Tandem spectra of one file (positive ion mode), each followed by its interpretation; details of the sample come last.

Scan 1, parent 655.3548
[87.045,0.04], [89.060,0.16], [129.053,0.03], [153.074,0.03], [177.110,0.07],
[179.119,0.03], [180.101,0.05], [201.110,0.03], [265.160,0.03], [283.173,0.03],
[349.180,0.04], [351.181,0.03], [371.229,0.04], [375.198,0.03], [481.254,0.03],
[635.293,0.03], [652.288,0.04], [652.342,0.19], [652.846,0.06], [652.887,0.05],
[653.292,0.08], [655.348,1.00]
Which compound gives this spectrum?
Ion formula probably C28H56NaO15+. A better scan would help confirm this. It comes off at 241 s.

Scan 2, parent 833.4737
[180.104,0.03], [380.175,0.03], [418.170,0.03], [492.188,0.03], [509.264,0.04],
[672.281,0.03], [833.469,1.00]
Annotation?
Ion formula probably C36H74NaO19+. Another ion of the same compound would help confirm this. It comes off at 234 s.

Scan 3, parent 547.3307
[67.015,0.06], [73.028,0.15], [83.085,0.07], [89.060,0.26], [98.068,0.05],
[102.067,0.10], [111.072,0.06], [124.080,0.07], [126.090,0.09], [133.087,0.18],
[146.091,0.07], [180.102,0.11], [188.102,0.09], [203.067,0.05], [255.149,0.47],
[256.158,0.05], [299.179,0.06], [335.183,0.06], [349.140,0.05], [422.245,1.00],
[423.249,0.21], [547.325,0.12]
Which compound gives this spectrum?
Ion formula probably C32H43N4O4+. A better scan would help confirm this. Estimated probability 0.80. It comes off at 321 s.
Fragment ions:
547.325 C32H43N4O4+ precursor
349.140 C22H21O4+ (loss of C10H22N4)
255.149 C16H19N2O+
180.102 C10H14NO2+
146.091 C5H12N3O2+
126.090 C7H12NO+
83.085 C6H11+
73.028 C3H5O2+

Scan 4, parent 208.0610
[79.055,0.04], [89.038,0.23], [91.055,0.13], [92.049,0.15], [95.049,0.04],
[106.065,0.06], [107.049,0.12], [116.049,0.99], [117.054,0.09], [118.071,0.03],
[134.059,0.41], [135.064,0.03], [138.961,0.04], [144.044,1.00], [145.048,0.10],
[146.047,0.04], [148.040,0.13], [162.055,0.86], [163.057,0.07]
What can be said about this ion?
C10H10NO4+; most likely C10H9NO4 as [M+H]+. No structure assigned. A better scan would help confirm this. Estimated probability 0.86. It comes off at 177 s.
Chance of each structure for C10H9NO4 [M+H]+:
2-(7-hydroxy-2-oxo-1,3-dihydroindol-3-yl)acetic acid, O=C(O)CC1C(=O)Nc2c(O)cccc21: 11%
2-(6-hydroxy-2-oxo-1,3-dihydroindol-3-yl)acetic acid, O=C(O)CC1C(=O)Nc2cc(O)ccc21: 4%
none of these: 85%
Fragment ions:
162.055 C9H8NO2+ (loss of CH2O2)
148.040 C8H6NO2+ (loss of C2H4O2)
144.044 C9H6NO+ (loss of CH2O2 + H2O)
134.059 C8H8NO+ (loss of C2H2O3)
116.049 C8H6N+ (loss of C2H4O4)
107.049 C7H7O+ (loss of C3H3NO3)
106.065 C7H8N+ (loss of C3H2O4)
92.049 C6H6N+ (loss of C4H4O4)
91.055 C7H7+ (loss of C3H3NO4)
89.038 C7H5+ (loss of C3H5NO4)
79.055 C6H7+ (loss of C4H3NO4)

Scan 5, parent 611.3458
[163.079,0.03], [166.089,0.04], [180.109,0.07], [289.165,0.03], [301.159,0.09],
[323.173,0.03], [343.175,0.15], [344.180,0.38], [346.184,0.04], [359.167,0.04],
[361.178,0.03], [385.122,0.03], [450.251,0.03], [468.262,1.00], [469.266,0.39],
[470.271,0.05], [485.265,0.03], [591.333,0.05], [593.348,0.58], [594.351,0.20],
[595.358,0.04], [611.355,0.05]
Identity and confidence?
C33H47N4O7+; most likely C33H46N4O7 as [M+H]+. No structure assigned. Class: Tetrapyrroles and derivatives. A better scan would help confirm this. Estimated probability 0.89. It comes off at 257 s.
Chance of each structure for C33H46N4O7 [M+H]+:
CCC1C(C=C2NC(Cc3[nH]c(CC4NC(=O)C(C(C)O)=C4C)c(C)c3CCC(=O)O)=C(CCC(=O)O)C2C)NC(=O)C1C: 5%
CC=C1C(O)NC(Cc2[nH]c(C=c3[nH]c(=C(O)C4NC(=O)C(C)C4CC)c(C)c3CCC(=O)O)c(CCC(=O)O)c2C)C1C: 5%
none of these: 90%
Fragment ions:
468.262 C30H34N3O2+ (loss of C3H13NO5)
344.180 C15H26N3O6+
301.159 C22H21O+

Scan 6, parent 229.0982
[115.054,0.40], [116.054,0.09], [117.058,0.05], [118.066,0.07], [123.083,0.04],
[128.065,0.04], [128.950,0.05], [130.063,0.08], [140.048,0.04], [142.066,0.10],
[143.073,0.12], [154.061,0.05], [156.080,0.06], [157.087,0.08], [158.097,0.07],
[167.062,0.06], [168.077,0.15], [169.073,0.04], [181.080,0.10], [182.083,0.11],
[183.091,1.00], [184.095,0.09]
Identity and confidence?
[M+H]+ of C13H12N2O2; best candidate, uncertain: CC1=NC(C(=O)O)Cc2c1[nH]c1ccccc21. Estimated probability 0.66. It comes off at 190 s.
Chance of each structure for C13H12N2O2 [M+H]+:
CC1=NC(C(=O)O)Cc2c1[nH]c1ccccc21: 66%
none of these: 34%
Fragment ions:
183.091 C12H11N2+ (loss of CH2O2)
167.062 C11H7N2+ (loss of C2H6O2)
158.097 C11H12N+ (loss of C2HNO2)
156.080 C11H10N+ (loss of C2H3NO2)
142.066 C10H8N+ (loss of C3H5NO2)
140.048 C10H6N+ (loss of C3H7NO2)
130.063 C9H8N+ (loss of C4H5NO2)
118.066 C8H8N+ (loss of C5H5NO2)
115.054 C9H7+ (loss of C4H6N2O2)

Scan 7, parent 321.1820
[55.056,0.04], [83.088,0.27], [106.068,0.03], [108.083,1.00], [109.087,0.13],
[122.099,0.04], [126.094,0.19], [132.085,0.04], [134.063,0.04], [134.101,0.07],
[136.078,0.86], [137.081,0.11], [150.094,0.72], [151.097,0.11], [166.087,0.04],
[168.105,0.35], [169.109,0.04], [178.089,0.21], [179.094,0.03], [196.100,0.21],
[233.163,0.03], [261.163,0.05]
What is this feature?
Ion formula C17H25N2O4+; adduct and structure open. A better scan would help confirm this. Much of the strong signal is not assigned to this ion. It comes off at 257 s.

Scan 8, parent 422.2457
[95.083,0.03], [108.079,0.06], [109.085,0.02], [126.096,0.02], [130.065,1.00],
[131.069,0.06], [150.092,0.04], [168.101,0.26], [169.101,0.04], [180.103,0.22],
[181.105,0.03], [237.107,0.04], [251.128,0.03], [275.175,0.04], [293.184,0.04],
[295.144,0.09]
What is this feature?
C25H32N3O3+; most likely C25H31N3O3 as [M+H]+. No structure assigned. Estimated probability 0.89. It comes off at 327 s.
Fragment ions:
295.144 C18H19N2O2+ (loss of C7H13NO)
180.103 C10H14NO2+
168.101 C9H14NO2+
130.065 C9H8N+
108.079 C7H10N+

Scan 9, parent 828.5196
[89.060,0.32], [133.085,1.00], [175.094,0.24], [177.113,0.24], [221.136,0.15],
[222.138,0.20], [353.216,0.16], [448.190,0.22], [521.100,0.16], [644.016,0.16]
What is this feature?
[M+NH4]+ of C36H74O19; best candidate, uncertain: OCCOCCOCCOCCOCCOCCOCCOCCOCCOCCOCCOCCOCCOCCOCCOCCOCCOCCO. Estimated probability 0.67. It comes off at 233 s.
Chance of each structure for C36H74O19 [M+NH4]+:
OCCOCCOCCOCCOCCOCCOCCOCCOCCOCCOCCOCCOCCOCCOCCOCCOCCOCCO: 67%
none of these: 33%
Fragment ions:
353.216 C16H33O8+
221.136 C10H21O5+
133.085 C6H13O3+
89.060 C4H9O2+

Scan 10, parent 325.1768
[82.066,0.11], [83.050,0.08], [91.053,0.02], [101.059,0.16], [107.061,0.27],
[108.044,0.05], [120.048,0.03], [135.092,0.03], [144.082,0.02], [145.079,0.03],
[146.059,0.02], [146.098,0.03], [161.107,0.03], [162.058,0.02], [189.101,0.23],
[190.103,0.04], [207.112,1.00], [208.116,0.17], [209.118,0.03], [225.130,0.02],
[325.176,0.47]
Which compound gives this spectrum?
Ion formula probably C16H25N2O5+. Estimated probability 0.67. It comes off at 177 s.
Fragment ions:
325.176 C16H25N2O5+ precursor
207.112 C11H15N2O2+ (loss of C5H10O3)
189.101 C11H13N2O+ (loss of C5H12O4)
108.044 C6H6NO+
107.061 C6H7N2+
101.059 C5H9O2+
83.050 C5H7O+
82.066 C5H8N+

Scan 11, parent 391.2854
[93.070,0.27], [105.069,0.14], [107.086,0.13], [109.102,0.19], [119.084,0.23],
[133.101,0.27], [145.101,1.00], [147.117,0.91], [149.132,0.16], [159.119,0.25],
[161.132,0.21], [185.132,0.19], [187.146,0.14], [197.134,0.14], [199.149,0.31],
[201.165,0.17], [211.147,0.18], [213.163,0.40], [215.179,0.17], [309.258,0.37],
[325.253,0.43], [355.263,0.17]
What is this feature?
[M+H]+ of C24H38O4; best candidate, uncertain: 12-Ketolithocholic acid, CC(CCC(=O)O)C1CCC2C3CCC4CC(O)CCC4(C)C3CC(=O)C12C. Estimated probability 0.51. It comes off at 363 s.
Chance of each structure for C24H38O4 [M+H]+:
12-Ketolithocholic acid, CC(CCC(=O)O)C1CCC2C3CCC4CC(O)CCC4(C)C3CC(=O)C12C: 51%
7beta-Hydroxy-12-oxo-5beta-cholan-24-oic Acid, CC(CCC(=O)O)C1CCC2C3C(O)CC4CCCCC4(C)C3CC(=O)C12C: 4%
none of these: 45%
Fragment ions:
355.263 C24H35O2+ (loss of 2 H2O)
325.253 C23H33O+ (loss of CH6O3)
309.258 C23H33+ (loss of CH6O4)
215.179 C16H23+ (loss of C8H16O4)
213.163 C16H21+ (loss of C8H18O4)
211.147 C16H19+ (loss of C8H20O4)
201.165 C15H21+ (loss of C9H18O4)
199.149 C15H19+ (loss of C9H20O4)
197.134 C15H17+ (loss of C9H22O4)
187.146 C14H19+
185.132 C14H17+
161.132 C12H17+
149.132 C11H17+
147.117 C11H15+
145.101 C11H13+
133.101 C10H13+
119.084 C9H11+
109.102 C8H13+
107.086 C8H11+
105.069 C8H9+
93.070 C7H9+

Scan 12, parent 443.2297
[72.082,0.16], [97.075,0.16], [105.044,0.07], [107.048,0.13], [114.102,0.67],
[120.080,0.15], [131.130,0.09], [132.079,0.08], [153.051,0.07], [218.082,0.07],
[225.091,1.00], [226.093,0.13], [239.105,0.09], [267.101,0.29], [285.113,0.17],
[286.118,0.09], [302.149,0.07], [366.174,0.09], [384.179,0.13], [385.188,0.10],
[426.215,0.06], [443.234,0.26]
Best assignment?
C23H31N4O5+; most likely C23H30N4O5 as [M+H]+. No structure assigned. A better scan would help confirm this. Estimated probability 0.85. It comes off at 228 s.
Fragment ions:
385.188 C20H25N4O4+ (loss of C3H6O)
384.179 C22H26NO5+ (loss of CH5N3)
366.174 C22H24NO4+ (loss of CH7N3O)
302.149 C16H20N3O3+ (loss of C7H11NO2)
286.118 C15H16N3O3+ (loss of C8H15NO2)
285.113 C17H17O4+ (loss of C6H14N4O)
267.101 C17H15O3+ (loss of C6H16N4O2)
239.105 C16H15O2+
225.091 C15H13O2+
218.082 C12H12NO3+
153.051 C3H9N2O5+
132.079 C9H10N+
120.080 C8H10N+
114.102 C5H12N3+
107.048 C7H7O+
105.044 C6H5N2+
97.075 C5H9N2+
72.082 C4H10N+

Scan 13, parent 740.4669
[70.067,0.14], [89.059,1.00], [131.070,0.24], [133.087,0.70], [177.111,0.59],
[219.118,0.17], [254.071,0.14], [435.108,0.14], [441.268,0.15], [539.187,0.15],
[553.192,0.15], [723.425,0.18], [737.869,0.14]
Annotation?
[M+NH4]+ of C32H66O17; best candidate, uncertain: HO-PEG16-OH, OCCOCCOCCOCCOCCOCCOCCOCCOCCOCCOCCOCCOCCOCCOCCOCCO. Estimated probability 0.70. It comes off at 227 s.
Chance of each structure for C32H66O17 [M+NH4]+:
HO-PEG16-OH, OCCOCCOCCOCCOCCOCCOCCOCCOCCOCCOCCOCCOCCOCCOCCOCCO: 70%
none of these: 30%
Fragment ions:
219.118 C17H15+
133.087 C6H13O3+
131.070 C6H11O3+
89.059 C4H9O2+

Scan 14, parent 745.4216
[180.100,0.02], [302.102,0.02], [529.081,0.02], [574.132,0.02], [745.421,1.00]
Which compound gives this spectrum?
Ion formula C32H66NaO17+; adduct and structure open. Another ion of the same compound would help confirm this. It comes off at 228 s.

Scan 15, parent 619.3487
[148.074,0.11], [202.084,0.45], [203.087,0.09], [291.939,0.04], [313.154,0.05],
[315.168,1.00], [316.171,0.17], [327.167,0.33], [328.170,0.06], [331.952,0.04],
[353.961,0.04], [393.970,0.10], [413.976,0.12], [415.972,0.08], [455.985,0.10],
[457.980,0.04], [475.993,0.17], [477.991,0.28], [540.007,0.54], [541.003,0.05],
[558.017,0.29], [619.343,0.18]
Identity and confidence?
[M+Na]+ of C33H48N4O6; best candidate, uncertain: Stercobilinogen, CCC1C(=O)NC(Cc2[nH]c(Cc3[nH]c(CC4NC(=O)C(C)C4CC)c(C)c3CCC(=O)O)c(CCC(=O)O)c2C)C1C. A better scan would help confirm this. Estimated probability 0.66. It comes off at 342 s.
Chance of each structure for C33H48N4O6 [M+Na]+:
Stercobilinogen, CCC1C(=O)NC(Cc2[nH]c(Cc3[nH]c(CC4NC(=O)C(C)C4CC)c(C)c3CCC(=O)O)c(CCC(=O)O)c2C)C1C: 66%
none of these: 34%

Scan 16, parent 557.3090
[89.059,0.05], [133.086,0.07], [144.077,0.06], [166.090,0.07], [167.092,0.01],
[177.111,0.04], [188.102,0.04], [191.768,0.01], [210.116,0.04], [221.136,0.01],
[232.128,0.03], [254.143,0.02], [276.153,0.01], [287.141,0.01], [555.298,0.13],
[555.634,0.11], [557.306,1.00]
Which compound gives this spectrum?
Ion formula probably C30H46NaO8+. It comes off at 263 s.

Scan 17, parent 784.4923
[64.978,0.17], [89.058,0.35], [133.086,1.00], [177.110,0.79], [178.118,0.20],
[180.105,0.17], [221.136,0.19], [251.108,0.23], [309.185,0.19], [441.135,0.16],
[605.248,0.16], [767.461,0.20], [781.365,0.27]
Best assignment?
Tentatively HO-PEG17-OH, OCCOCCOCCOCCOCCOCCOCCOCCOCCOCCOCCOCCOCCOCCOCCOCCOCCO or a related isomer (C34H70O18, [M+NH4]+). Estimated probability 0.69. It comes off at 230 s.
Chance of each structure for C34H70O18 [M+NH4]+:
HO-PEG17-OH, OCCOCCOCCOCCOCCOCCOCCOCCOCCOCCOCCOCCOCCOCCOCCOCCOCCO: 32%
none of these: 68%
Fragment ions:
767.461 C34H71O18+ (loss of NH3)
309.185 C21H25O2+
251.108 C17H15O2+
221.136 C10H21O5+
133.086 C6H13O3+

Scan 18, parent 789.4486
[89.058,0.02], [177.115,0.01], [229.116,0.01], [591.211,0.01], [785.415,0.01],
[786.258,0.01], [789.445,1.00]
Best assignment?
Ion formula probably C34H70NaO18+. A better scan would help confirm this. It comes off at 230 s.

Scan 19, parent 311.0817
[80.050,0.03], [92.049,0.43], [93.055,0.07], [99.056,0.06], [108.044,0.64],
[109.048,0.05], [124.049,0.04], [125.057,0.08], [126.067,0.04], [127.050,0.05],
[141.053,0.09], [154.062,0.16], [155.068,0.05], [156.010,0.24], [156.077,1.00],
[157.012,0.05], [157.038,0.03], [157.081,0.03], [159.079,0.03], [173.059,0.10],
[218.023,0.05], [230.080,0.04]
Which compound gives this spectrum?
[M+H]+ of C12H14N4O4S, probably Sulfadimethoxine, COc1cc(NS(=O)(=O)c2ccc(N)cc2)nc(OC)n1. Class: Benzene and substituted derivatives. Estimated probability 0.77. It comes off at 262 s.
Chance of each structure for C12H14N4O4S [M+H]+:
Sulfadimethoxine, COc1cc(NS(=O)(=O)c2ccc(N)cc2)nc(OC)n1: 77%
sulphamoprine, COc1cc(OC)nc(NS(=O)(=O)c2ccc(N)cc2)n1: 9%
Sulfadoxine, COc1ncnc(NS(=O)(=O)c2ccc(N)cc2)c1OC: 5%
none of these: 9%
Fragment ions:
218.023 C6H8N3O4S+ (*S(=O)(=O)Nc1cc(OC)nc(OC)n1)
156.077 C6H10N3O2+ (*Nc1cc(OC)nc(OC)n1)
156.010 C6H6NO2S+ (*S(=O)(=O)c1ccc(N)cc1)
141.053 C7H9O3+ (loss of C5H6N4OS)
127.050 C5H7N2O2+ (loss of C7H8N2O2S)
125.057 C2H9N2O4+ (loss of C10H6N2S)
108.044 C6H6NO+
99.056 C4H7N2O+
92.049 C6H6N+ (*c1ccc(N)cc1)

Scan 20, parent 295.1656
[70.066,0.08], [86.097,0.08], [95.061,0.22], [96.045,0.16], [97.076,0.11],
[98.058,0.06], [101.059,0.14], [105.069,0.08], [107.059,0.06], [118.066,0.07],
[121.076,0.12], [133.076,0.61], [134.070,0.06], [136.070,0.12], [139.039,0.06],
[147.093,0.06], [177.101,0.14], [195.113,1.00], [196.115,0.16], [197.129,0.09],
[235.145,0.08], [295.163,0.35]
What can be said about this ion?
Ion formula probably C15H23N2O4+. Estimated probability 0.61. It comes off at 180 s.
Fragment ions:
295.163 C15H23N2O4+ precursor
235.145 C13H19N2O2+ (loss of C2H4O2)
197.129 C10H17N2O2+ (loss of C5H6O2)
195.113 C10H15N2O2+ (loss of C5H8O2)
147.093 C9H11N2+ (loss of C6H12O4)
139.039 C7H7O3+ (loss of C8H16N2O)
133.076 C8H9N2+ (loss of C7H14O4)
121.076 C7H9N2+ (loss of C8H14O4)
118.066 C8H8N+ (loss of C7H15NO4)
107.059 C6H7N2+ (loss of C9H16O4)
105.069 C8H9+ (loss of C7H14N2O4)
101.059 C5H9O2+ (loss of C10H14N2O2)
98.058 C5H8NO+ (loss of C10H15NO3)
97.076 C5H9N2+ (loss of C10H14O4)
96.045 C5H6NO+ (loss of C10H17NO3)
95.061 C5H7N2+
86.097 C5H12N+
70.066 C4H8N+

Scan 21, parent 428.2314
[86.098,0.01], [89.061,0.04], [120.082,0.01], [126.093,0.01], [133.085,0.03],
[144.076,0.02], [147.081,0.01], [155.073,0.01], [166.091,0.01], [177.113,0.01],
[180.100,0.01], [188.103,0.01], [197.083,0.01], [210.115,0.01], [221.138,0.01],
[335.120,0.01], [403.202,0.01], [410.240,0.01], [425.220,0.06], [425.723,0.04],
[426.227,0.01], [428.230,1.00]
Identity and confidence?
Ion formula probably C22H30N5O4+. A better scan would help confirm this. Estimated probability 0.69. It comes off at 232 s.
Chance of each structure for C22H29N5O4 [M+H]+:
CCN(CCCN(CC)c1nc(N)c2cc(OC)c(OC)cc2n1)C(=O)c1ccco1: 33%
none of these: 67%
Fragment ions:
147.081 C10H11O+
126.093 C7H12NO+
120.082 C8H10N+

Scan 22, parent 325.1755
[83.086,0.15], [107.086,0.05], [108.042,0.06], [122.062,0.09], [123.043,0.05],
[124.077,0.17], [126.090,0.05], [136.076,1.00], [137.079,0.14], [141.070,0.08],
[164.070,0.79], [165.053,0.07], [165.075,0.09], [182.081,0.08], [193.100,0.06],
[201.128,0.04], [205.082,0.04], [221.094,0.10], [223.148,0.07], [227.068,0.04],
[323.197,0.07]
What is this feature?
Ion formula probably C16H25N2O5+. This spectrum alone may not be enough to confirm it. Estimated probability 0.69. It comes off at 213 s.
Fragment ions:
227.068 C9H11N2O5+ (loss of C7H14)
221.094 C11H13N2O3+ (loss of C5H12O2)
205.082 C7H13N2O5+ (loss of C9H12)
201.128 C14H17O+ (loss of C2H8N2O4)
193.100 C15H13+ (loss of CH12N2O5)
182.081 C9H12NO3+ (loss of C7H13NO2)
165.053 C9H9O3+ (loss of C7H16N2O2)
164.070 C9H10NO2+ (loss of C7H15NO3)
141.070 C11H9+ (loss of C5H16N2O5)
136.076 C8H10NO+ (loss of C8H15NO4)
126.090 C7H12NO+ (loss of C9H13NO4)
123.043 C7H7O2+
108.042 C6H6NO+
107.086 C8H11+
83.086 C6H11+

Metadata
Organism: Homo sapiens
MS platform: maXis
Preparation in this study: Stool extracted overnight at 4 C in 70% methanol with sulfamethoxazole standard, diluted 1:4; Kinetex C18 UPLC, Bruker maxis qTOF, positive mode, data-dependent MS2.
Material: feces
Clinical group: Crohn's disease
Dataset: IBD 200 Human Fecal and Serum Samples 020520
Tags: human, fecal, IBD
